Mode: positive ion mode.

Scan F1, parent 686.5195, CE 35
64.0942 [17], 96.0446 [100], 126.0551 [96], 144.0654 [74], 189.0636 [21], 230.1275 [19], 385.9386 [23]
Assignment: Candidate ion formulas, none certain: C38H72NO9+ 0.51. Top candidate: [M+H]+ of C38H71NO9. Under C38H72NO9+: fragment formulas: 144.0654 C6H10NO3+, 126.0551 C6H8NO2+, 96.0446 C5H6NO+. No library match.

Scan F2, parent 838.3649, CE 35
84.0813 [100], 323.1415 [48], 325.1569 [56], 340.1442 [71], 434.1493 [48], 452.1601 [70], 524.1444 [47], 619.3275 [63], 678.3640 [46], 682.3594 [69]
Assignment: Fragments with one fitting formula: 84.0813 C5H10N+. Often a marker: 84.0813 (lysine or pipecolate immonium); isomers are possible. No formula scored well. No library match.

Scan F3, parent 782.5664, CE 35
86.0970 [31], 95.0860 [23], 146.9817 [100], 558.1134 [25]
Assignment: Likely the lipid PC O-34:2;O (C42H82NO8P, [M+Na]+). (p = 0.81).
Peak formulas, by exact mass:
86.0970: C5H12N+
95.0860: C7H11+
146.9817: C2H5NaO4P+
